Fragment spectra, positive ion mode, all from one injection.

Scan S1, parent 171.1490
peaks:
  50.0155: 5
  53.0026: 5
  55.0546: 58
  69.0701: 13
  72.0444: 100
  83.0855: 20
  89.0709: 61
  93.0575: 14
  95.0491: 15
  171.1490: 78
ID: [M+H]+ of C9H18N2O; a weak lead is 3-Cyclohexyl-1,1-dimethylurea, CN(C)C(=O)NC1CCCCC1 or something close to it. Eluted at 842 s.
Possible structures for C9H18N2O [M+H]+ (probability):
3-Cyclohexyl-1,1-dimethylurea, CN(C)C(=O)NC1CCCCC1: 38%
none of these: 62%

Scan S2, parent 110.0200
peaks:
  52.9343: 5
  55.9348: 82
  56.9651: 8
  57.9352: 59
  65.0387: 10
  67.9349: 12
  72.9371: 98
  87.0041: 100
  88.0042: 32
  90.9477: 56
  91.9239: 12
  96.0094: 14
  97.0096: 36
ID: Reads as inorganic or metal-containing ion. Eluted at 845 s.

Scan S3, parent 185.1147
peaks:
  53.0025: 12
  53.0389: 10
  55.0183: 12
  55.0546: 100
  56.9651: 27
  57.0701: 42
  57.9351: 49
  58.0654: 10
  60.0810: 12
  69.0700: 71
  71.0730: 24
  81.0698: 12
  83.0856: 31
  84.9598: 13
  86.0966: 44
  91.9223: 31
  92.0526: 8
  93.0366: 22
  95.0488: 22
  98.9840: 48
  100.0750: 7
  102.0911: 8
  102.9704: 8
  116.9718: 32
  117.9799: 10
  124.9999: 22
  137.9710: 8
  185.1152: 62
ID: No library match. No formula scored well. Small ions: 60.0810 C3H10N+, 57.0701 C4H9+. Eluted at 844 s.

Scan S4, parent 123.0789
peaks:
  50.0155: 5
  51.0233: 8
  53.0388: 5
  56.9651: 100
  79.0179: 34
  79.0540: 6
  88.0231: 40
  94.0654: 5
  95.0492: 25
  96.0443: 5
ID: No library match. No formula scored well. Small ions: 79.0540 C6H7+, 79.0179 C5H3O+, 51.0233 C4H3+. Eluted at 845 s.

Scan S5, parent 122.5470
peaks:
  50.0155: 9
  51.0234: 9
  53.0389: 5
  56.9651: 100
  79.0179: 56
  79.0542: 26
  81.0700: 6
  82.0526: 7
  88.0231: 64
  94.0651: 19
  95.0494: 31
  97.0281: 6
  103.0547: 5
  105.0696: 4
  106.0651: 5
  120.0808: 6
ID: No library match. No formula scored well. Eluted at 846 s.

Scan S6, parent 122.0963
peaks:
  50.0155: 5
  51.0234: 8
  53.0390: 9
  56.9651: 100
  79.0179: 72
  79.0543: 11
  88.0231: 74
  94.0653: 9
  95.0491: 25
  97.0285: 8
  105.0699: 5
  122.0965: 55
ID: Composition C8H12N+; not identified further. A better scan would help confirm this. Some main peaks are unassigned, so the spectrum may be mixed. Eluted at 843 s.

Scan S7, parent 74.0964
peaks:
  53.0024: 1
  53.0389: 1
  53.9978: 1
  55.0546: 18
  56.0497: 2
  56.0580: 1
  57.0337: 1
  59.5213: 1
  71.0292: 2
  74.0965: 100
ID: Best ion formula, uncertain: C4H12N+. Eluted at 846 s.

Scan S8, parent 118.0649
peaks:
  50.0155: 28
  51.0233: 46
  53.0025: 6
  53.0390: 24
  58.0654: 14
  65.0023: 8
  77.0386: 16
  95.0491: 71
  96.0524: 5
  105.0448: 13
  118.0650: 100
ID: Composition C8H8N+; not identified further. Eluted at 839 s.

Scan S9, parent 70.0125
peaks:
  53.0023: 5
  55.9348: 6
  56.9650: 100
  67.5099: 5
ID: Reads as inorganic or metal-containing ion. Eluted at 839 s.

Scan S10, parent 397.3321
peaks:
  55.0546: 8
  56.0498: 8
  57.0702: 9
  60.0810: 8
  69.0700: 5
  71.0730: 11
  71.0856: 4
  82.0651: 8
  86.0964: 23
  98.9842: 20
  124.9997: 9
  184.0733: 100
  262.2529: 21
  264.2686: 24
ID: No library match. No formula scored well. Small ions: 86.0964 C5H12N+, 82.0651 C5H8N+, 60.0810 C3H10N+, 57.0702 C4H9+, 55.0546 C4H7+. Eluted at 845 s.

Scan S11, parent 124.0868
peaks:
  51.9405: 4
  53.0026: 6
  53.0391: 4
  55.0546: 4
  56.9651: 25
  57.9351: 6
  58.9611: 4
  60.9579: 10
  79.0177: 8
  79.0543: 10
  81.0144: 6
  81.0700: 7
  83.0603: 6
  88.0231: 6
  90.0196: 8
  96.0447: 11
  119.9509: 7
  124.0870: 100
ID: Best ion formula, uncertain: C6H10N3+. A better scan would help confirm this. Eluted at 846 s.

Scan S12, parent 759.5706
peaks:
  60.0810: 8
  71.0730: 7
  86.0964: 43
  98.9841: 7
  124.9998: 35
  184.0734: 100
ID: Probably PC 34:2, C42H80NO8P, as [M+H]+. What was isolated is the M+1 isotope of that ion. Eluted at 844 s.

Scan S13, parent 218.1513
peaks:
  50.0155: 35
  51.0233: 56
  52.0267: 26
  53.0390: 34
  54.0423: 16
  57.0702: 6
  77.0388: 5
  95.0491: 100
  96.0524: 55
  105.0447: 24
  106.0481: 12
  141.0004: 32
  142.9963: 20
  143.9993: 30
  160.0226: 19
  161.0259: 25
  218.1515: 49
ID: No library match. No formula scored well. Small ions: 57.0702 C4H9+, 53.0390 C4H5+, 51.0233 C4H3+. Eluted at 845 s.

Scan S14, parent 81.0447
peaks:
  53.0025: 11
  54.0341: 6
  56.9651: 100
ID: Best ion formula, uncertain: C4H5N2+. Some main peaks are unassigned, so the spectrum may be mixed. Eluted at 840 s.

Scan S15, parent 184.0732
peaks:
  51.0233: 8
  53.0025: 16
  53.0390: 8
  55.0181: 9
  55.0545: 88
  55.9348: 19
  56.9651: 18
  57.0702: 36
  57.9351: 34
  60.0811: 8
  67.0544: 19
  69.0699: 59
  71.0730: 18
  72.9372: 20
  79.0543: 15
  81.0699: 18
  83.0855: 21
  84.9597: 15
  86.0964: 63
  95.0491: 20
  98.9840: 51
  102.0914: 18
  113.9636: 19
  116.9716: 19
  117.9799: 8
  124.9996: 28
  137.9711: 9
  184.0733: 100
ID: Best ion formula, uncertain: C5H15NO4P+. Eluted at 839 s.
Possible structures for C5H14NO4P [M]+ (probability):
Phosphocholine, C[N+](C)(C)CCOP(=O)([O-])O: 30%
none of these: 70%

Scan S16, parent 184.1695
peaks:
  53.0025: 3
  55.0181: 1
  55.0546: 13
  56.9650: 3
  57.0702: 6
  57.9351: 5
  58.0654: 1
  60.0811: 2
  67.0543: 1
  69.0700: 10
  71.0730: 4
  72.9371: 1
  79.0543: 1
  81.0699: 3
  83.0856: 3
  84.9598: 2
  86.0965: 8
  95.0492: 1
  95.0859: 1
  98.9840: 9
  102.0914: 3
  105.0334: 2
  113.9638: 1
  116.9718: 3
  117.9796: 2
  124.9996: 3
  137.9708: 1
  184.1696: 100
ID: Best ion formula, uncertain: C11H22NO+. Eluted at 842 s.

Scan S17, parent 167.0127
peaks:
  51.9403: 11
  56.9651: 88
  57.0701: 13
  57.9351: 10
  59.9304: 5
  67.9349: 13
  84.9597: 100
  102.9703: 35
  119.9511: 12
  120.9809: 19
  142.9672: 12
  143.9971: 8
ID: Reads as inorganic or metal-containing ion. Eluted at 843 s.

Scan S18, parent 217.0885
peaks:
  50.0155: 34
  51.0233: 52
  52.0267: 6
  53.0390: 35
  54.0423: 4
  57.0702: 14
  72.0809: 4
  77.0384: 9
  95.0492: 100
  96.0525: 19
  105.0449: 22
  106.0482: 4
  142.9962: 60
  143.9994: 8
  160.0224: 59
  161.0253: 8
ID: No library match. No formula scored well. Small ions: 57.0702 C4H9+, 53.0390 C4H5+, 51.0233 C4H3+. Eluted at 843 s.

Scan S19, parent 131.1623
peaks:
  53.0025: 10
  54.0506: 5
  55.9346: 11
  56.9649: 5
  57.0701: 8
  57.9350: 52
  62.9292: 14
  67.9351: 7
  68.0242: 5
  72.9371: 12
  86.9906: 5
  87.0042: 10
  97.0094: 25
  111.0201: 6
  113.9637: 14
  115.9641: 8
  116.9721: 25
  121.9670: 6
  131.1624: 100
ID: Reads as inorganic or metal-containing ion. Eluted at 842 s.

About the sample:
Acquired on: Q Exactive
Method: positive mode
Run type: blank
Dataset: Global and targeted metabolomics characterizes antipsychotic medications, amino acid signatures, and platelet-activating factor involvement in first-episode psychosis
